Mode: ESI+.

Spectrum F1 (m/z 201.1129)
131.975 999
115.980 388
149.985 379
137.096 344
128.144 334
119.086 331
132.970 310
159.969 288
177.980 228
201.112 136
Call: Best ion formula, uncertain: C10H17O4+. The call may need more than this one scan. Much of the strong signal is not assigned to this ion. Retention time: 2.5 min.

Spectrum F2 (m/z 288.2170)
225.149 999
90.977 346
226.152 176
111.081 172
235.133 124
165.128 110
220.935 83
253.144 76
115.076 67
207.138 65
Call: Ion C15H30NO4+, likely [M+NH4]+ of C15H26O4; structure open. Estimated probability 0.86. Retention time: 3.1 min.
Peak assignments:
111.081 C7H11O+
115.076 C6H11O2+
207.138 C13H19O2+ loss of C2H11NO2
225.149 C13H21O3+ loss of C2H9NO

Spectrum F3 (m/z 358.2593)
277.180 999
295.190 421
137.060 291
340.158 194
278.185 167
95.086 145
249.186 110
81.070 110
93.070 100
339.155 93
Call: Best ion formula, uncertain: C19H36NO5+. Estimated probability 0.88. Retention time: 4.4 min.
Peak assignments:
81.070 C6H9+
93.070 C7H9+
95.086 C7H11+
137.060 C8H9O2+
249.186 C16H25O2+
277.180 C17H25O3+ loss of C2H11NO2
295.190 C17H27O4+ loss of C2H9NO

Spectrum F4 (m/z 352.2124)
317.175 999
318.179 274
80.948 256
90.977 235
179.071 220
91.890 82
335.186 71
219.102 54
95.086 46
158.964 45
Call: Best ion formula, uncertain: C19H30NO5+. Estimated probability 0.51. Retention time: 4.6 min.
Peak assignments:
95.086 C7H11+
179.071 C10H11O3+
219.102 C13H15O3+
317.175 C19H25O4+ loss of H2O + NH3
335.186 C19H27O5+ loss of NH3

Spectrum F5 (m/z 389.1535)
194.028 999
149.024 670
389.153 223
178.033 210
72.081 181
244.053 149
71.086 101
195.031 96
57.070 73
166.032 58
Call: Best ion formula, uncertain: C20H25N2O4S+. Estimated probability 0.59. Retention time: 2.9 min.
Peak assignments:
57.070 C4H9+
71.086 C5H11+
72.081 C4H10N+
149.024 C8H5O3+
166.032 C8H8NOS+
178.033 C9H8NOS+
194.028 C9H8NO2S+
244.053 C9H12N2O4S+•
389.153 C20H25N2O4S+ (precursor)

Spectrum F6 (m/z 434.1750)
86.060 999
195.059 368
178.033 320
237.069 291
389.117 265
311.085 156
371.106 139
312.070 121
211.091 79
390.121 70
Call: Neutral losses: C2H7N to 389.117. Ranked ion formulas (unconfirmed): C21H28N3O5S+ (score 0.61, explains 75%). The first would be C21H27N3O5S as [M+H]+. If C21H28N3O5S+: assigned ions: 389.117 C19H21N2O5S+, 371.106 C19H19N2O4S+, 211.091 C10H15N2OS+, 195.059 C9H11N2OS+, 178.033 C9H8NOS+, 86.060 C4H8NO+. Retention time: 3.1 min.

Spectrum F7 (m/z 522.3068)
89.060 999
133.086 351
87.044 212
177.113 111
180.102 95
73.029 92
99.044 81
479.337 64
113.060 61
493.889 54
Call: Ranked ion formulas (unconfirmed): C28H44NO8+ (score 0.77, explains 69%). If C28H44NO8+: assigned ions: 180.102 C10H14NO2+, 113.060 C6H9O2+, 99.044 C5H7O2+, 87.044 C4H7O2+, 73.029 C3H5O2+. Retention time: 3.2 min.

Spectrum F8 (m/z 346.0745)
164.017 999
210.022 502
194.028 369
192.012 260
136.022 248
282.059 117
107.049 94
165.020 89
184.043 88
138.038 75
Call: [M+H]+ of C17H15NO5S; best candidate, uncertain: O=C(O)CN1C(=O)C(O)C(c2ccc(O)cc2)Sc2ccccc21. Class: Benzothiazepines. Estimated probability 0.67. Retention time: 3.5 min.
Peak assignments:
107.049 C7H7O+
136.022 C7H6NS+
138.038 C7H8NS+
164.017 C8H6NOS+
184.043 C8H10NO2S+
192.012 C9H6NO2S+
194.028 C9H8NO2S+
210.022 C9H8NO3S+
282.059 C16H12NO2S+ loss of CH2O2 + H2O
Possible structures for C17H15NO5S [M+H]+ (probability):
O=C(O)CN1C(=O)C(O)C(c2ccc(O)cc2)Sc2ccccc21 (67%)
none of these (33%)

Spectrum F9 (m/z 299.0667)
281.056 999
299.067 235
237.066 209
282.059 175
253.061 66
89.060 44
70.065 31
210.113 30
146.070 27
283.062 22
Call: Ion C15H11N2O5+, likely [M+H]+ of C15H10N2O5; structure open. Estimated probability 0.81. Retention time: 2.3 min.
Peak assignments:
237.066 C14H9N2O2+ loss of CH2O3
253.061 C14H9N2O3+ loss of CH2O2
281.056 C15H9N2O4+ loss of H2O
299.067 C15H11N2O5+ (precursor)

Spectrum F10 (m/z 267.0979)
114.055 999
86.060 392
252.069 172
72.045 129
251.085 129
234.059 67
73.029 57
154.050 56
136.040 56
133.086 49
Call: Ion C12H15N2O5+, likely [M+H]+ of C12H14N2O5; structure open. Class: Benzene and substituted derivatives. Estimated probability 0.83. Retention time: 2.1 min.
Peak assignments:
72.045 C3H6NO+
73.029 C3H5O2+
86.060 C4H8NO+
114.055 C5H8NO2+
136.040 C7H6NO2+
154.050 C7H8NO3+
Possible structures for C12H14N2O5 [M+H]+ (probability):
CC(=O)N(C)CC(=O)Nc1ccc(O)cc1C(=O)O (13%)
CC(=O)N(C)CC(=O)Nc1ccc(C(=O)O)c(O)c1 (12%)
CC(=O)N(C)CC(=O)Nc1ccc(C(=O)O)cc1O (7%)
CC(=O)N(C)CC(=O)Nc1cc(C(=O)O)ccc1O (5%)
CC(=O)N(C)CC(=O)Nc1ccc(O)c(C(=O)O)c1 (3%)
none of these (60%)

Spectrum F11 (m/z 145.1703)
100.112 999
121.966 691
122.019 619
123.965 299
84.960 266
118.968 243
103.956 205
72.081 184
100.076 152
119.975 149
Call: Ion C8H21N2+, likely [M+H]+ of C8H20N2; structure open. Much of the strong signal is not assigned to this ion. Retention time: 8.9 min.

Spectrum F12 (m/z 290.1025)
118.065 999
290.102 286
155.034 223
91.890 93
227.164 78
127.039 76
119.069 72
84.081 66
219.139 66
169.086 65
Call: Best ion formula, uncertain: C15H16NO5+. This ion alone may not settle the call. Estimated probability 0.51. Retention time: 2.9 min.
Peak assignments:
127.039 C6H7O3+
155.034 C7H7O4+
169.086 C9H13O3+
290.102 C15H16NO5+ (precursor)

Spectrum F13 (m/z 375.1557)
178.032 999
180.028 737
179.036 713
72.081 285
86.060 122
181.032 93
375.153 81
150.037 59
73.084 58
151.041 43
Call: By mass alone: 86.060 C4H8NO+, 72.081 C4H10N+. Retention time: 3.2 min.

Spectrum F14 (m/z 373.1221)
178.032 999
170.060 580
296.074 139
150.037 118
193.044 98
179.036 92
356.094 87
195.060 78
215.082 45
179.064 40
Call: [M+H]+ of C19H20N2O4S; best candidate, uncertain: CC(=O)OC1C(=O)N(CCN)c2ccccc2SC1c1ccc(O)cc1. Class: Benzothiazepines. Estimated probability 0.63. Retention time: 3.0 min.
Peak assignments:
150.037 C8H8NS+
170.060 C11H8NO+
178.032 C9H8NOS+
179.064 C9H11N2S+
193.044 C9H9N2OS+
195.060 C9H11N2OS+
215.082 C12H11N2O2+
296.074 C17H14NO2S+ loss of C2H7NO2
Possible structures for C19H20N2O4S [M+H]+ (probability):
CC(=O)OC1C(=O)N(CCN)c2ccccc2SC1c1ccc(O)cc1 (63%)
none of these (37%)

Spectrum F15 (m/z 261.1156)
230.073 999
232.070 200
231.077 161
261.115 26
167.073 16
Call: [M+H]+ of C15H17ClN2, probably 3-(4-chlorophenyl)-N-methyl-3-pyridin-2-ylpropan-1-amine, CNCCC(c1ccc(Cl)cc1)c1ccccn1. Estimated probability 0.73. Retention time: 2.7 min.
Peak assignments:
230.073 C14H13ClN+ loss of CH5N
261.115 C15H18ClN2+ (precursor)
Possible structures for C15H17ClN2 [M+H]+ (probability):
3-(4-chlorophenyl)-N-methyl-3-pyridin-2-ylpropan-1-amine, CNCCC(c1ccc(Cl)cc1)c1ccccn1 (73%)
none of these (27%)

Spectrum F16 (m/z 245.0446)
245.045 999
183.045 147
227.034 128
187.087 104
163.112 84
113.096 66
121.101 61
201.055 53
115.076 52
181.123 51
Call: Neutral losses: H2O to 227.034, CO2 to 201.055. Retention time: 3.0 min.

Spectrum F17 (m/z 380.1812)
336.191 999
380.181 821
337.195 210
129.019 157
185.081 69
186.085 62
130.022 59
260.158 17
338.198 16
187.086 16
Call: Neutral losses: CO2 to 336.191. By mass alone: 129.019 C5H5O4+. Retention time: 5.8 min.

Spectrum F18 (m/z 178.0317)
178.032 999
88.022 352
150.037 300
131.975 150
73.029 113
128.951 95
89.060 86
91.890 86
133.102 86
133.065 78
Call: Neutral losses: CO to 150.037. Retention time: 2.8 min.

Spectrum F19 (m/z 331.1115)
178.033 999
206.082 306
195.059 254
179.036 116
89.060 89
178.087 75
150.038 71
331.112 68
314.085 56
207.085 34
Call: [M+H]+ of C17H18N2O3S, probably NCCN1C(=O)C(O)C(c2ccc(O)cc2)Sc2ccccc21. Class: Benzothiazepines. Estimated probability 0.74. Retention time: 2.8 min.
Peak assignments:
150.038 C8H8NS+
178.033 C9H8NOS+
178.087 C10H12NO2+
195.059 C9H11N2OS+
206.082 C11H12NO3+
314.085 C17H16NO3S+ loss of NH3
331.112 C17H19N2O3S+ (precursor)
Possible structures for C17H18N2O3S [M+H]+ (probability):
NCCN1C(=O)C(O)C(c2ccc(O)cc2)Sc2ccccc21 (74%)
none of these (26%)

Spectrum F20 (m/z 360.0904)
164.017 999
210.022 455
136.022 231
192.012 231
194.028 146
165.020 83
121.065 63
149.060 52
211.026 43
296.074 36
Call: [M+H]+ of C18H17NO5S; best candidate, uncertain: COc1ccc(C2Sc3ccccc3N(CC(=O)O)C(=O)C2O)cc1. Class: Benzothiazepines. Estimated probability 0.68. Retention time: 4.1 min.
Peak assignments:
121.065 C8H9O+
136.022 C7H6NS+
149.060 C9H9O2+
164.017 C8H6NOS+
192.012 C9H6NO2S+
194.028 C9H8NO2S+
210.022 C9H8NO3S+
Possible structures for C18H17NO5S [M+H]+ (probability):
COc1ccc(C2Sc3ccccc3N(CC(=O)O)C(=O)C2O)cc1 (68%)
none of these (32%)

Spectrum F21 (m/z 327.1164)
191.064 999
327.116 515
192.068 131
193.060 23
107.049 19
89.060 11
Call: Best ion formula, uncertain: C18H19N2O2S+. Estimated probability 0.67. Retention time: 3.1 min.
Peak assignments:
191.064 C10H11N2S+
327.116 C18H19N2O2S+ (precursor)

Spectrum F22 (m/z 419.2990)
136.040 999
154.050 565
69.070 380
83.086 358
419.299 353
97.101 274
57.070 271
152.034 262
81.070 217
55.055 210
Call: Ion C25H40NO4+, likely [M+H]+ of C25H39NO4; structure open. Class: Benzene and substituted derivatives. The selected precursor is its M+1 isotope peak. Estimated probability 0.86. Retention time: 5.9 min.

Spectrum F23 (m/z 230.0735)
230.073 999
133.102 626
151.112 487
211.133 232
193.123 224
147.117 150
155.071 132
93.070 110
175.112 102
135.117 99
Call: Composition C14H13ClN+; not identified further. This ion alone may not settle the call. Retention time: 2.6 min.

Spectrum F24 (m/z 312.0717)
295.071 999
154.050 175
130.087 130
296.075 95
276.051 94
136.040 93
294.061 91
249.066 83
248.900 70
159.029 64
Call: Best ion formula, uncertain: C13H14NO8+. Retention time: 2.3 min.

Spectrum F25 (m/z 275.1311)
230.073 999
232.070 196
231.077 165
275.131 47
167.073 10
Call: [M+H]+ of C16H19ClN2, probably chlorpheniramine, CN(C)CCC(c1ccc(Cl)cc1)c1ccccn1. Estimated probability 0.83. Retention time: 2.8 min.
Peak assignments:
230.073 C14H13ClN+ loss of C2H7N
275.131 C16H20ClN2+ (precursor)
Possible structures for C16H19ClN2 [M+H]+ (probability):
chlorpheniramine, CN(C)CCC(c1ccc(Cl)cc1)c1ccccn1 (83%)
none of these (17%)

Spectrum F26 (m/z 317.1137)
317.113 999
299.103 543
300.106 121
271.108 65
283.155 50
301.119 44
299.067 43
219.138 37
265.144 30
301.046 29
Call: Best ion formula, uncertain: C16H17N2O5+. Estimated probability 0.68. Retention time: 2.4 min.
Peak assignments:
271.108 C15H15N2O3+ loss of CH2O2
299.103 C16H15N2O4+ loss of H2O
317.113 C16H17N2O5+ (precursor)

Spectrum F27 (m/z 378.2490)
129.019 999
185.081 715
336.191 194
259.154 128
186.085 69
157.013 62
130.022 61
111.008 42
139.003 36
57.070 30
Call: [M+NH4]+ of C18H32O7; best candidate, uncertain: Tributyl citrate, CCCCOC(=O)CC(O)(CC(=O)OCCCC)C(=O)OCCCC. Class: Carboxylic acids and derivatives. Estimated probability 0.70. Retention time: 5.8 min.
Peak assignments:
111.008 C5H3O3+
129.019 C5H5O4+
157.013 C6H5O5+
185.081 C9H13O4+
259.154 C13H23O5+
Possible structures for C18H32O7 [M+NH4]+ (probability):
Tributyl citrate, CCCCOC(=O)CC(O)(CC(=O)OCCCC)C(=O)OCCCC (70%)
tris(2-methylpropyl) 2-hydroxypropane-1,2,3-tricarboxylate, CC(C)COC(=O)CC(O)(CC(=O)OCC(C)C)C(=O)OCC(C)C (5%)
dibutyl 2-(1-butylperoxyethenyl)-2-hydroxybutanedioate, C=C(OOCCCC)C(O)(CC(=O)OCCCC)C(=O)OCCCC (3%)
none of these (22%)

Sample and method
Sample origin: Homo sapiens
MS platform: Q Exactive
Preparation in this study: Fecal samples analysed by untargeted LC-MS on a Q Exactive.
Clinical group: inflammatory bowel disease
Material: feces
Project: IBD Stool Samples Metabolomics
